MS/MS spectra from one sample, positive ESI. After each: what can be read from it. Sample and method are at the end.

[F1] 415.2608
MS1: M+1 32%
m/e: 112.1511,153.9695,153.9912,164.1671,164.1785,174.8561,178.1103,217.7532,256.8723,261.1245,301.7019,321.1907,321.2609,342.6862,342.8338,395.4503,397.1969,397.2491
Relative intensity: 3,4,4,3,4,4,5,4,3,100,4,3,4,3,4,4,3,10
Candidate ion formulas, none certain: C24H35N2O4+, score 0.17. RT 6244 s. Energy setting: 35.

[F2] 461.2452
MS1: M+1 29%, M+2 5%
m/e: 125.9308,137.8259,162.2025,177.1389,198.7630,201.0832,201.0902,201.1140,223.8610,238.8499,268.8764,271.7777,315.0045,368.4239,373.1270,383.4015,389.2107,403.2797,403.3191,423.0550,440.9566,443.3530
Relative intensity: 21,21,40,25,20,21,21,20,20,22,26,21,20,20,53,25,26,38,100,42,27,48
Tentative composition C28H38KO3+. This ion alone may not settle the call. Much of the strong signal is not assigned to this ion. RT 6263 s. Energy setting: 35.

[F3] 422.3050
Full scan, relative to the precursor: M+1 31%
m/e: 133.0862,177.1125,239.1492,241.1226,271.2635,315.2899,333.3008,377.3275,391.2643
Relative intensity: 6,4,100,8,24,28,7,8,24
Neutral losses: CH5N to 391.2643. RT 6067 s. Energy setting: 35.

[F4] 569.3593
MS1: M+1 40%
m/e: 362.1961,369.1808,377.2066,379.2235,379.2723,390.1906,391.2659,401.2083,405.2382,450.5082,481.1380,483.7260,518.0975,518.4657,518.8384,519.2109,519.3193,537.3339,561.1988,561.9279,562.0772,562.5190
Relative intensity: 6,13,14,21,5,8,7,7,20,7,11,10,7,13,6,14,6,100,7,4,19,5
Neutral losses: CH4O to 537.3339. Candidate ion formulas, none certain: C33H49N2O6+, score 0.10. RT 5997 s. Energy setting: 35.

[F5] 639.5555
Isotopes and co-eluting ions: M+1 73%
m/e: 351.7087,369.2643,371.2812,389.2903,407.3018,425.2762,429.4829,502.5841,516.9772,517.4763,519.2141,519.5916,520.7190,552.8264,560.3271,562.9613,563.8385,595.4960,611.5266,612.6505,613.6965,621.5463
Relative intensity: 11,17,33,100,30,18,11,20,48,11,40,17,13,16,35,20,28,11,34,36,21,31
Tentative composition C39H75O6+. Much of the strong signal is not assigned to this ion. RT 6104 s. Energy setting: 35.

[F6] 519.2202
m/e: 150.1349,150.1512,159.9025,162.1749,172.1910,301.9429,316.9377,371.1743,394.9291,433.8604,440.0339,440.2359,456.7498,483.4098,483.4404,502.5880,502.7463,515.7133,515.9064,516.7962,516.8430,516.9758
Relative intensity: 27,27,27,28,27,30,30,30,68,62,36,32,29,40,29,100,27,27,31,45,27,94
Tentative composition C25H36NaO10+. Much of the strong signal is not assigned to this ion. RT 6426 s. Energy setting: 35.

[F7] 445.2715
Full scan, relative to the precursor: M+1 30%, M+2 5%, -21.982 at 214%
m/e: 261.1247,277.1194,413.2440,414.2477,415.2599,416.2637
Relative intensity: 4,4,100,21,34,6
annotation: C17H18NaO+,C17H18NaO2+,C27H34NaO2+ (loss of CH4O),-,C27H36NaO2+ (loss of CH2O),-
Tentative composition C28H38NaO3+. This ion alone may not settle the call. Estimated probability 0.82. RT 6256 s. Energy setting: 35.

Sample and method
Listed for the study as a whole: Petroselinum crispum, blank sample
MS platform: LTQ-FT (Thermo Fisher Scientific)
Run details: tissue: root; treatment: cultivation shelf grown; organism: Petroselinum crispum
Title: LC-MS analysis of parsley
Accession: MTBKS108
